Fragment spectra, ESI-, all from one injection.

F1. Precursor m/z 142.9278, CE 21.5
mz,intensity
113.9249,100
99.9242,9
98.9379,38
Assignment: Reads as inorganic or metal-containing ion. Estimated probability 0.80. tR 11.1 min.

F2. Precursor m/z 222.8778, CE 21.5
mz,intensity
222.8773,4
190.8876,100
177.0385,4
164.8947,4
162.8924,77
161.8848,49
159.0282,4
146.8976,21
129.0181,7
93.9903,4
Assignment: Reads as inorganic or metal-containing ion. Estimated probability 0.80. tR 11.1 min.

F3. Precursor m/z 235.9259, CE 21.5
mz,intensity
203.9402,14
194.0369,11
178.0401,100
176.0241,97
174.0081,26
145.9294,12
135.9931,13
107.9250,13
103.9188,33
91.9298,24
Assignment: Reads as inorganic or metal-containing ion. Estimated probability 0.80. tR 11.1 min.

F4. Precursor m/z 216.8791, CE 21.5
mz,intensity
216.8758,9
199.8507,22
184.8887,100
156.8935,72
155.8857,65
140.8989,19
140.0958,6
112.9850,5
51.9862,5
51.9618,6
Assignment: Reads as inorganic or metal-containing ion. Estimated probability 0.80. tR 11.1 min.

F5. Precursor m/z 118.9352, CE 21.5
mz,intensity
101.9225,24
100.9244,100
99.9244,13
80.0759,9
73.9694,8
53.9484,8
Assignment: Reads as inorganic or metal-containing ion. This scan alone may not settle the call. Estimated probability 0.78. The spectrum may be mixed. tR 11.1 min.

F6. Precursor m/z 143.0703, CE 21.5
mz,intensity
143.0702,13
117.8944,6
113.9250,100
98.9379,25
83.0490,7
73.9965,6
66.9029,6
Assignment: Reads as inorganic or metal-containing ion. Estimated probability 0.80. The spectrum may be mixed. tR 11.1 min.

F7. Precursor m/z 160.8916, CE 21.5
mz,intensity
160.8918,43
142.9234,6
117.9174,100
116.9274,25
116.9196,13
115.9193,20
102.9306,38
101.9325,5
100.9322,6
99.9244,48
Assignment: Reads as inorganic or metal-containing ion. Estimated probability 0.80. The spectrum may be mixed. tR 11.1 min.

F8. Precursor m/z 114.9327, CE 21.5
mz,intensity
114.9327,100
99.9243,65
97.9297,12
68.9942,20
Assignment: Reads as inorganic or metal-containing ion. This scan alone may not settle the call. Estimated probability 0.78. tR 11.1 min.

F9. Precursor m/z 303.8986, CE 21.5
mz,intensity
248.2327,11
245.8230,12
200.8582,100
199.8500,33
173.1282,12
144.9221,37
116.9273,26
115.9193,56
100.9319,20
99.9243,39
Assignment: Reads as inorganic or metal-containing ion. Estimated probability 0.80. tR 11.1 min.

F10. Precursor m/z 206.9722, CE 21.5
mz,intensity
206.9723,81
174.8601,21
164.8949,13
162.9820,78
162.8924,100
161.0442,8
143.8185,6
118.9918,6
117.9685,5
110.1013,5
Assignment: Reads as inorganic or metal-containing ion. Estimated probability 0.80. The spectrum may be mixed. tR 11.1 min.

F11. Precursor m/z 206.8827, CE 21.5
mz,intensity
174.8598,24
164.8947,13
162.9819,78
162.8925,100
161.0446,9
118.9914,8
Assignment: Reads as inorganic or metal-containing ion. Estimated probability 0.80. The spectrum may be mixed. tR 11.1 min.

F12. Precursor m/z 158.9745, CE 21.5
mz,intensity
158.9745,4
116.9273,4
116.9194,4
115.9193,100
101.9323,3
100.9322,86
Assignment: Reads as inorganic or metal-containing ion. Estimated probability 0.80. tR 11.1 min.

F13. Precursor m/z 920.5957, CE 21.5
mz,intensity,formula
874.5898,100,C46H84NO14- (CH2O2 lost)
712.5345,5,
550.4855,7,C34H64NO4-
532.4760,6,
221.0660,10,C8H13O7-
179.0553,41,C6H11O6-
161.0444,8,
119.0337,8,
101.0230,8,
89.0230,10,
Assignment: Best ion formula, uncertain: C47H86NO16-. Estimated probability 0.69. tR 11.2 min.

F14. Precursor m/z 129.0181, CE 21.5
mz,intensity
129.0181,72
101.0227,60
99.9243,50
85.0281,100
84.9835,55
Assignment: Reads as inorganic or metal-containing ion. This scan alone may not settle the call. Estimated probability 0.78. The spectrum may be mixed. tR 11.2 min.

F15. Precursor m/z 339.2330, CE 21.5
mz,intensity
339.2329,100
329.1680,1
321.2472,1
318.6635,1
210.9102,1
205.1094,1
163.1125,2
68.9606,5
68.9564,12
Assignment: Ion formula C23H31O2-; adduct and structure open. This scan alone may not settle the call. tR 11.2 min.

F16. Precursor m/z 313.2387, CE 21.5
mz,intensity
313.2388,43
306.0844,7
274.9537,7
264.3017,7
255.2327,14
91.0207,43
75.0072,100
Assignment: C18H33O4-; most likely C18H34O4 as [M-H]-. No structure assigned. Some main peaks are unassigned, so the spectrum may be mixed. tR 11.2 min.

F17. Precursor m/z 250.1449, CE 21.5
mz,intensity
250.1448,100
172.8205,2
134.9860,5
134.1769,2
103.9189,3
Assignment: Reads as inorganic or metal-containing ion. This scan alone may not settle the call. Estimated probability 0.78. tR 11.3 min.

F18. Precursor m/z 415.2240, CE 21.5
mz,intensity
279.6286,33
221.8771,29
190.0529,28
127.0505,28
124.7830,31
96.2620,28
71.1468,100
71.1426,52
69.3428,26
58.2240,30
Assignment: Best ion formula, uncertain: C23H31N2O5-. Another ion of the same compound would help confirm this. Some main peaks are unassigned, so the spectrum may be mixed. tR 11.3 min.

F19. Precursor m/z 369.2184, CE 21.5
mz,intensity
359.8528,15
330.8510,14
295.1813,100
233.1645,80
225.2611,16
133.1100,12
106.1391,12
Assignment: Best ion formula, uncertain: C22H29N2O3-. This scan alone may not settle the call. tR 11.4 min.

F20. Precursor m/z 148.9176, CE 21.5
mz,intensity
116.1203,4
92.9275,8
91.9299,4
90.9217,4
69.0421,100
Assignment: Reads as inorganic or metal-containing ion. This scan alone may not settle the call. Estimated probability 0.78. tR 11.4 min.

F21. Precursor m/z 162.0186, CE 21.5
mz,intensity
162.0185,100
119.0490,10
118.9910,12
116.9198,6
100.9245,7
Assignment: Reads as inorganic or metal-containing ion. This scan alone may not settle the call. Estimated probability 0.78. tR 11.5 min.

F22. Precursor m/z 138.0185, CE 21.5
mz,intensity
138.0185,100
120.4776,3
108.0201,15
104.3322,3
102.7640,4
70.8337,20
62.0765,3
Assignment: Reads as inorganic or metal-containing ion. This scan alone may not settle the call. Estimated probability 0.78. tR 11.5 min.

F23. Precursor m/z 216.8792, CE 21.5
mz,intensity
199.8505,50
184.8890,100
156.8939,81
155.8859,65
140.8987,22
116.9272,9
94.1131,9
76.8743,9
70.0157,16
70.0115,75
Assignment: Reads as inorganic or metal-containing ion. Estimated probability 0.80. tR 11.5 min.

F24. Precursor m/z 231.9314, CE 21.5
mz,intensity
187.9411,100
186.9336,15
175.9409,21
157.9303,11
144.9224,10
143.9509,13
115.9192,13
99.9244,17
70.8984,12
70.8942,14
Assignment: Reads as inorganic or metal-containing ion. Estimated probability 0.80. tR 11.5 min.

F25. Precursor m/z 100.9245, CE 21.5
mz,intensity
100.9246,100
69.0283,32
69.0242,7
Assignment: Reads as inorganic or metal-containing ion. This scan alone may not settle the call. Estimated probability 0.78. The spectrum may be mixed. tR 11.5 min.

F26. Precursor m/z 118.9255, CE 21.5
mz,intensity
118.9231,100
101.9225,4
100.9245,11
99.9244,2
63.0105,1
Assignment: Reads as inorganic or metal-containing ion. Estimated probability 0.80. The spectrum may be mixed. tR 11.5 min.

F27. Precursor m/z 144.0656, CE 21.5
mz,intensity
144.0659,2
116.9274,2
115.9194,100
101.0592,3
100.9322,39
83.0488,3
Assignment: Reads as inorganic or metal-containing ion. Estimated probability 0.80. tR 11.5 min.

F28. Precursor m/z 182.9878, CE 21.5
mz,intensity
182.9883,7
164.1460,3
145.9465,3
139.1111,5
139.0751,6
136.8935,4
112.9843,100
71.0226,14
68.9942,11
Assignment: Reads as inorganic or metal-containing ion. This scan alone may not settle the call. Estimated probability 0.78. tR 11.5 min.

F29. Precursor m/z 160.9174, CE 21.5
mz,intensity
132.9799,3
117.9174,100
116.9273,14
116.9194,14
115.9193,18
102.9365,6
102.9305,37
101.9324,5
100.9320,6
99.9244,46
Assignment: Reads as inorganic or metal-containing ion. Estimated probability 0.80. The spectrum may be mixed. tR 11.5 min.

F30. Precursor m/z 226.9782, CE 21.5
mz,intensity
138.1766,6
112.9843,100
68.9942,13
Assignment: Reads as inorganic or metal-containing ion. This scan alone may not settle the call. Estimated probability 0.78. tR 11.5 min.

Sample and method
Organism: Solanum lycopersicum
Instrument: Thermo Q Exactive Plus Orbitrap
Method: C30 reversed phase, negative mode
Extract: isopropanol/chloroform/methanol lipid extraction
Strain: Moneymaker
Treatment: hypoxia (48 h waterlogging)
Material: roots
This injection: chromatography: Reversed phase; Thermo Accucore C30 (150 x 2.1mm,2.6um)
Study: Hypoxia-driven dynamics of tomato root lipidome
